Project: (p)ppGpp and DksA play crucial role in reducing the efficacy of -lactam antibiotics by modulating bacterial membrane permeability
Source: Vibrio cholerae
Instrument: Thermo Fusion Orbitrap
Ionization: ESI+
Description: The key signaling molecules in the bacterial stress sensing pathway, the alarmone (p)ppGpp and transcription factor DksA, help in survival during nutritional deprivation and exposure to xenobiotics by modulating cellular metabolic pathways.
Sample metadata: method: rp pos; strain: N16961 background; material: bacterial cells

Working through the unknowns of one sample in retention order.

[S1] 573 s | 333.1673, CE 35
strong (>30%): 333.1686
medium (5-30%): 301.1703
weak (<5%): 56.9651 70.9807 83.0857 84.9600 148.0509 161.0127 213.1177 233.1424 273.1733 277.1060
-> The ion is C17H26NaO5+. This ion alone may not settle the call.

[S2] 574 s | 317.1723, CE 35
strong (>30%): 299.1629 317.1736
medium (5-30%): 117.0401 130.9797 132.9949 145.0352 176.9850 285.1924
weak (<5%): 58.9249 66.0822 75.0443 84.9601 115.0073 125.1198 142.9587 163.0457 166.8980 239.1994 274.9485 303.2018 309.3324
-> Tentative composition C17H26NaO4+. This ion alone may not settle the call.

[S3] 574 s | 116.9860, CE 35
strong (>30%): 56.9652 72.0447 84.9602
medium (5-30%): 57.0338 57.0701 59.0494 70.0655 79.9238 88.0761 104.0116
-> Reads as inorganic or metal-containing ion. This scan alone may not settle the call. Confidence 0.78.

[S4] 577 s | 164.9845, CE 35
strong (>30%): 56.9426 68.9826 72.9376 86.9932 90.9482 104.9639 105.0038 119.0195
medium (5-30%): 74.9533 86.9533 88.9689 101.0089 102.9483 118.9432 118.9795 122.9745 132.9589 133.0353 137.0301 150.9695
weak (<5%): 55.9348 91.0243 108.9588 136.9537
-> Reads as inorganic or metal-containing ion. Confidence 0.80.

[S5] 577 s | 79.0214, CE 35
strong (>30%): 63.9982 79.0217 [precursor]
medium (5-30%): 61.0111 [C2H5S+] 62.0188
-> [M+H]+ of C2H6OS: Dimethyl sulfoxide, C[S+](C)[O-]. Confidence 0.90.
Possible structures for C2H6OS [M+H]+ (probability): Dimethyl sulfoxide, C[S+](C)[O-] 0.90; not listed 0.10

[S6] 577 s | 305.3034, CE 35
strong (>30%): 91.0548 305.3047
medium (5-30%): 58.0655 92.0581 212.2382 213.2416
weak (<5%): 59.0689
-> The ion is C21H38N+. The selected precursor is its M+1 isotope peak. Confidence 0.96.

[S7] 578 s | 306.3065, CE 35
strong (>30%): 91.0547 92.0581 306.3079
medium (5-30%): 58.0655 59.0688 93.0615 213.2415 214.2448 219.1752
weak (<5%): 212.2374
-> Low-mass fragments fit 91.0547 C7H7+, 58.0655 C3H8N+.

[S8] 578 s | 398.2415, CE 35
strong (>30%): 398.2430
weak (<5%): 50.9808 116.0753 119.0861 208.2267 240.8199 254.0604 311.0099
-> The ion is C21H33N3NaO3+. This ion alone may not settle the call.

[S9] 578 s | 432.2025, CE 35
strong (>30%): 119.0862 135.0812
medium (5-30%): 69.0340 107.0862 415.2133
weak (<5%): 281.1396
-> Low-mass fragments fit 135.0812 C9H11O+, 119.0862 C9H11+, 107.0862 C8H11+, 69.0340 C4H5O+. The spectrum may be mixed.

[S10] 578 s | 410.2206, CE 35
strong (>30%): 410.2224 [precursor]
medium (5-30%): 57.0703 [C4H9+] 58.0654 [C3H8N+] 243.0891 336.1491 [C21H19N3Na+]
weak (<5%): 82.0317 104.1353 202.0785 [C16H10+•] 206.7938
-> Tentatively Nufenoxole, Cc1nnc(C(CCN2CC3CCC2CC3)(c2ccccc2)c2ccccc2)o1 (C25H29N3O, [M+Na]+). Confidence 0.56.

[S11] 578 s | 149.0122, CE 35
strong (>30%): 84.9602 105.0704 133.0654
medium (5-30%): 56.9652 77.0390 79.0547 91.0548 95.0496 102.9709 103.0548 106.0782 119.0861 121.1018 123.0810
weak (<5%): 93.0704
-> Not annotated. The spectrum may be mixed.

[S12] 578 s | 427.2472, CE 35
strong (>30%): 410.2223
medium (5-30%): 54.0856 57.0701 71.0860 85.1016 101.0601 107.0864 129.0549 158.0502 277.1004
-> Neutral losses: NH3 to 410.2223. Tentative formulas, best first: C21H36ClN4O3+ 0.63; C22H36KN4O2+ 0.14. Under C21H36ClN4O3+: peaks explained: 410.2223 C21H33ClN3O3+, 129.0549 C6H9O3+, 107.0864 C8H11+, 101.0601 C5H9O2+, 85.1016 C6H13+, 71.0860 C5H11+, 57.0701 C4H9+.

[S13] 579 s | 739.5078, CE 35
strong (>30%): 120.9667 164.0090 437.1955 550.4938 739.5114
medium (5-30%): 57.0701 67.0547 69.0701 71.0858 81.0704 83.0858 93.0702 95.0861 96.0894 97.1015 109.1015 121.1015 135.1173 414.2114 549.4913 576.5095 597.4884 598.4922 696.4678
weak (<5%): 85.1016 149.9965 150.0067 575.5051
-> The ion is C39H74NNaO8P+. The selected precursor is its M+1 isotope peak.

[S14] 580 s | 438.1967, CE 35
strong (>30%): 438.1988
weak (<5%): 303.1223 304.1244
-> Tentative composition C24H30NaO6+. The selected precursor is its M+1 isotope peak. Confidence 0.84.

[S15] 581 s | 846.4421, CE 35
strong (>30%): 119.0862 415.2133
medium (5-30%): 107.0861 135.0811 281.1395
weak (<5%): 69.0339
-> Low-mass fragments fit 135.0811 C9H11O+, 119.0862 C9H11+, 107.0861 C8H11+.
